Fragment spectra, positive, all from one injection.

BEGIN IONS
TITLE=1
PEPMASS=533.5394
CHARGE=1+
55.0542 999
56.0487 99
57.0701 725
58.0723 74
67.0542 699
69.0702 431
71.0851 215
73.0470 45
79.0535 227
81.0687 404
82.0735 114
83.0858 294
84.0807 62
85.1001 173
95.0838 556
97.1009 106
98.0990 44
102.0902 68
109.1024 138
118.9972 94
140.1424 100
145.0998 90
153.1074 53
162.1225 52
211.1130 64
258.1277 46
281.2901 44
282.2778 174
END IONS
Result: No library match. Candidate ion formulas, none certain: C35H69N2O+, score 0.21. Small ions: 162.1225 C6H16N3O2+, 145.0998 C11H13+, 140.1424 C9H18N+, 97.1009 C7H13+, 85.1001 C6H13+, 84.0807 C5H10N+, 83.0858 C6H11+, 81.0687 C6H9+, 79.0535 C6H7+, 71.0851 C5H11+, 69.0702 C5H9+, 67.0542 C5H7+, 57.0701 C4H9+, 56.0487 C3H6N+, 55.0542 C4H7+. tR 824 s.

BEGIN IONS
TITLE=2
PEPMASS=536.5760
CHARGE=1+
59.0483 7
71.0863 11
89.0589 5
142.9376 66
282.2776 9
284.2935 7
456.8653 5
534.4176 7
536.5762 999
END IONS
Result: Ion formula probably C36H74NO+. This scan alone may not settle the call. tR 851 s.

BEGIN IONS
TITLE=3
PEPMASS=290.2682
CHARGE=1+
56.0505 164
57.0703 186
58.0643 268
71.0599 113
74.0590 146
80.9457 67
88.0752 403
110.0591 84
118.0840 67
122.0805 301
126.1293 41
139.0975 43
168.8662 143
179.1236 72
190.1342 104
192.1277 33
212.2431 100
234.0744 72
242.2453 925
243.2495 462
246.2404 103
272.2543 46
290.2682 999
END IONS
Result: Tentatively N,N-bis(2-hydroxyethyl)dodecan-1-amine oxide, CCCCCCCCCCCC[N+]([O-])(CCO)CCO or a related isomer (C16H35NO3, [M+H]+). tR 864 s.
Ranked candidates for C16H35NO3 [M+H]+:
N,N-bis(2-hydroxyethyl)dodecan-1-amine oxide, CCCCCCCCCCCC[N+]([O-])(CCO)CCO 0.43
not listed 0.57
Peaks:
290.2682 = precursor
246.2404 = C14H32NO2+ (loss of C2H4O)
242.2453 = C15H32NO+ (loss of CH4O2)
122.0805 = C4H12NO3+
88.0752 = C4H10NO+
74.0590 = C3H8NO+
58.0643 = C3H8N+
57.0703 = C4H9+

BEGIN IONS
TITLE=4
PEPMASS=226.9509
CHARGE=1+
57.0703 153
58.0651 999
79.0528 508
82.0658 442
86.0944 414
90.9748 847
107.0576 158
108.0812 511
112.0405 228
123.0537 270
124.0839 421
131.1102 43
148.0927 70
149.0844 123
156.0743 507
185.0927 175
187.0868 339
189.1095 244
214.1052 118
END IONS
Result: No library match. No formula scored well. tR 865 s.

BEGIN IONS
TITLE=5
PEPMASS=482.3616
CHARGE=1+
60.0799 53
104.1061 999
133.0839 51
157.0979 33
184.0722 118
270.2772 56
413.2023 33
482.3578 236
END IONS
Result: Likely the lipid LPC O-16:0 (C24H52NO6P, [M+H]+). tR 872 s.
Peaks:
482.3578 = precursor
270.2772 = C17H36NO+
184.0722 = C5H15NO4P+
104.1061 = C5H14NO+
60.0799 = C3H10N+

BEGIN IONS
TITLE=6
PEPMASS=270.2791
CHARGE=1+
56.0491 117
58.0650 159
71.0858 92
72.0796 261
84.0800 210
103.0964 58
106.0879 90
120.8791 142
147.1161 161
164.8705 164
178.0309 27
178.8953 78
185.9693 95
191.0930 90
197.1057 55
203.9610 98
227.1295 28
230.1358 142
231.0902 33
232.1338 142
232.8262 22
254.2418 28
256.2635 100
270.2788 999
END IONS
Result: Ion formula C17H36NO+; adduct and structure open. tR 875 s.

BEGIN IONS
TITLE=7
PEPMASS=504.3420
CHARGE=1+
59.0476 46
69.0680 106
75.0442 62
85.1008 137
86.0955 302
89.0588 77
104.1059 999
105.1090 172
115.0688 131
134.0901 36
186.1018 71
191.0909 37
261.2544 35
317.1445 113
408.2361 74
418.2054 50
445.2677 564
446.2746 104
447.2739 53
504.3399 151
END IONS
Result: Tentatively the lipid LPC O-16:0 (C24H52NO6P, [M+Na]+). tR 879 s.
Peaks:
504.3399 = precursor
445.2677 = C21H43NaO6P+ (loss of C3H9N)
104.1059 = C5H14NO+
86.0955 = C5H12N+
85.1008 = C6H13+
75.0442 = C3H7O2+

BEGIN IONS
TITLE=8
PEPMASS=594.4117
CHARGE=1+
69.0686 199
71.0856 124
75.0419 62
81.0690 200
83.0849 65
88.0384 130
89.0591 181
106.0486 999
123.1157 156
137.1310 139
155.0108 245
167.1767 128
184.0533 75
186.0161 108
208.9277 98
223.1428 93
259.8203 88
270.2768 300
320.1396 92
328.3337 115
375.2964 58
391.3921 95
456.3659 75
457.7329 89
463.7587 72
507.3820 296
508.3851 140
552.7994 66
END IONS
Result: Tentatively the lipid PE 25:0 (C30H60NO8P, [M+H]+). tR 885 s.
Peaks:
456.3659 = C26H50NO5+
391.3921 = C27H51O+
320.1396 = C17H23NO3P+
270.2768 = C17H36NO+
186.0161 = C3H9NO6P+
137.1310 = C10H17+
123.1157 = C9H15+
106.0486 = C3H8NO3+
88.0384 = C3H6NO2+
83.0849 = C6H11+
81.0690 = C6H9+
71.0856 = C5H11+
69.0686 = C5H9+

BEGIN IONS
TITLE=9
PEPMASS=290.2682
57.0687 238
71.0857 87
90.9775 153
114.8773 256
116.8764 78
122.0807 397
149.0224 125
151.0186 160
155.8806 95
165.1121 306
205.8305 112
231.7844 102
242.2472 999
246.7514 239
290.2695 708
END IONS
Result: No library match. No formula scored well. Small ions: 122.0807 C4H12NO3+, 71.0857 C5H11+, 57.0687 C4H9+. tR 889 s.

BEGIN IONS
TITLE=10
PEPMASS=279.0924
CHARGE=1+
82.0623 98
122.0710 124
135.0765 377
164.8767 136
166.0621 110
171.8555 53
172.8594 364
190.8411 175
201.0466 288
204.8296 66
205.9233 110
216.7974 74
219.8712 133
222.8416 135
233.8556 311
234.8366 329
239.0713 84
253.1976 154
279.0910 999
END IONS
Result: Ion formula C18H16OP+; adduct and structure open. This scan alone may not settle the call. Much of the strong signal is not assigned to this ion. tR 896 s.

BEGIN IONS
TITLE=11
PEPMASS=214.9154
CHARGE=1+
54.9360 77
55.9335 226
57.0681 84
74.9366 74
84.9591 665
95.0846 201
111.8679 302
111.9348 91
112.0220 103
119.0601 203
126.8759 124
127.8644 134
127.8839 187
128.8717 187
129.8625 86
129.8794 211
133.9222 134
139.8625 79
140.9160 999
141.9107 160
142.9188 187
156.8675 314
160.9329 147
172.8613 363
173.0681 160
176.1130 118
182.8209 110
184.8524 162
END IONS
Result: Reads as inorganic or metal-containing ion. tR 897 s.

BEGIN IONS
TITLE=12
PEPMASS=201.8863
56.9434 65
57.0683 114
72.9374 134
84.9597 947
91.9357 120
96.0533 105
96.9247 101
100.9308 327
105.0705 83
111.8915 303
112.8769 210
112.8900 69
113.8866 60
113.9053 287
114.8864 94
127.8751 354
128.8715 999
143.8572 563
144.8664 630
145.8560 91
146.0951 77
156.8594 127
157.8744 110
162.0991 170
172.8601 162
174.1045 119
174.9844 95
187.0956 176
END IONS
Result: Reads as inorganic or metal-containing ion. tR 902 s.

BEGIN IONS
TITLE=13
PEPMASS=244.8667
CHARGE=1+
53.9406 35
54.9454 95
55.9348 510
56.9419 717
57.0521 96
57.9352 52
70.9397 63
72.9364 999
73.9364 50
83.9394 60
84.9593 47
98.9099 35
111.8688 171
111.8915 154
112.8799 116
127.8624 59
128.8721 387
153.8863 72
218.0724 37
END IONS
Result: Reads as inorganic or metal-containing ion. tR 903 s.

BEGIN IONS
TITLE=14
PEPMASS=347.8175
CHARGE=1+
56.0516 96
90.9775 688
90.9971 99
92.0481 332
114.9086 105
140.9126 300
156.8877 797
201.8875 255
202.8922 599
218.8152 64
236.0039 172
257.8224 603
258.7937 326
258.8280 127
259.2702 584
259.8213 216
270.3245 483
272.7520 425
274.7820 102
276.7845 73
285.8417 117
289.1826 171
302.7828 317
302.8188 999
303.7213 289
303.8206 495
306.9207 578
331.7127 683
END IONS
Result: Reads as inorganic or metal-containing ion. tR 903 s.

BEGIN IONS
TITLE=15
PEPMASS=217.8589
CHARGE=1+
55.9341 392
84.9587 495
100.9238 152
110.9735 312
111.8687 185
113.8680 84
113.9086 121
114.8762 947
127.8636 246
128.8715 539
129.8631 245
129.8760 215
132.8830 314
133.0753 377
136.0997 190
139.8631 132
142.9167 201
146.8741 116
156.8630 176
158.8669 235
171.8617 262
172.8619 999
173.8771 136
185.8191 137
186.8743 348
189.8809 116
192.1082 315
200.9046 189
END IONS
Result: Reads as inorganic or metal-containing ion. tR 904 s.

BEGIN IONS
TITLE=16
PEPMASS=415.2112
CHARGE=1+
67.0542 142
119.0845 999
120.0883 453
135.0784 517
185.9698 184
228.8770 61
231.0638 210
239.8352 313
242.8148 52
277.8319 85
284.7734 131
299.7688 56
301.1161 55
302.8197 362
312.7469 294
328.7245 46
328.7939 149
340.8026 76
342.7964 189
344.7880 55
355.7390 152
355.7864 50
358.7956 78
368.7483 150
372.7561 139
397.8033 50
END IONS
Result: Ion formula C24H31O6+; adduct and structure open. Much of the strong signal is not assigned to this ion. tR 905 s.

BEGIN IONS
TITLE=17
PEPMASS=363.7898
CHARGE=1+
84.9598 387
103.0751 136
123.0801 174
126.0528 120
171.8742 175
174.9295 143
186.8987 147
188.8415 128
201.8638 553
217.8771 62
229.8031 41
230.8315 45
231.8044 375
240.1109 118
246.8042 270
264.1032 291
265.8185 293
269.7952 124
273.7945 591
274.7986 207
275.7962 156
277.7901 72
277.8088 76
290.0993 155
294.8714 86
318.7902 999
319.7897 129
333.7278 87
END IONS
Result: Reads as inorganic or metal-containing ion. tR 905 s.

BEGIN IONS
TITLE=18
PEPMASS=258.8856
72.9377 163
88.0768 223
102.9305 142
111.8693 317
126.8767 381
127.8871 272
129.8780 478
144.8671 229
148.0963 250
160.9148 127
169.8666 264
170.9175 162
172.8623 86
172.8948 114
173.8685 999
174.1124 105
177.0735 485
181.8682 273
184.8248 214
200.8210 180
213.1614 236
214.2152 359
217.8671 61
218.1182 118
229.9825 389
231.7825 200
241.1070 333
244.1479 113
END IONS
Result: Reads as inorganic or metal-containing ion. tR 906 s.

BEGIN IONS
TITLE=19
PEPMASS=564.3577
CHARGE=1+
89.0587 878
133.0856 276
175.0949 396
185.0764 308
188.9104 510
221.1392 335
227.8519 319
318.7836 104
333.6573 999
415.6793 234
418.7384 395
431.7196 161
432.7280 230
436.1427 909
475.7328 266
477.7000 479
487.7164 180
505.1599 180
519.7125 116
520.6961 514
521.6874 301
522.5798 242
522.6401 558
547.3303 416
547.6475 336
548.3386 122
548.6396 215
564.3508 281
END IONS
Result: Ion formula probably C24H54NO13+. Much of the strong signal is not assigned to this ion. tR 909 s.

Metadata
Species: Tunicata
MS platform: 6545 Q-TOF LC/MS
Preparation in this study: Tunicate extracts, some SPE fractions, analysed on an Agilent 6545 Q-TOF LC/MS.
Sample metadata: method: Agilent 6545 Q-TOF LC/MS; material: tunicate
Project: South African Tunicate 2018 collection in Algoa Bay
